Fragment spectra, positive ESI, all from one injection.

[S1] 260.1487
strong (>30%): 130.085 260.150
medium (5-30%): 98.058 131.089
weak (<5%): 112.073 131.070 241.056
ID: Candidate ion formulas, none certain: C12H22NO5+ (score 0.63, explains 39%). Top candidate: [M+H]+ of C12H21NO5. If C12H22NO5+: assigned ions: 131.070 C6H11O3+, 130.085 C6H12NO2+. RT = 3.3 min

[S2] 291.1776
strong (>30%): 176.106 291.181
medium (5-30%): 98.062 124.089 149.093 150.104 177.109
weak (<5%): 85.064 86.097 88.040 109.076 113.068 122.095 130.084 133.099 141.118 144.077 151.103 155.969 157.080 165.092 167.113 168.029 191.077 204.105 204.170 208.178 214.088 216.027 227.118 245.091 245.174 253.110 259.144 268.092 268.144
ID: Fragments with one fitting formula: 109.076 C6H9N2+, 86.097 C5H12N+, 85.064 C5H9O+. RT = 3.3 min

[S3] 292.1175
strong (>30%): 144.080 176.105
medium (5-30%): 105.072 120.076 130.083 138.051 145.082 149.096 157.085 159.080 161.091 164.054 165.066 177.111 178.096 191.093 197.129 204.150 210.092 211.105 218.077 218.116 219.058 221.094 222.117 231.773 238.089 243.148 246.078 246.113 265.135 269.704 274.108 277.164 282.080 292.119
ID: Tentative composition C15H18NO5+. RT = 3.3 min

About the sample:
Organism or sample type: Homo sapiens
MS platform: maXis
Study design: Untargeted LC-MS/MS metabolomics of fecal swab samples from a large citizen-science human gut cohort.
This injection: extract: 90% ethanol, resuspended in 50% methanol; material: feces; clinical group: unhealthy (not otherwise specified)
Dataset: AmericanGut3K dataset
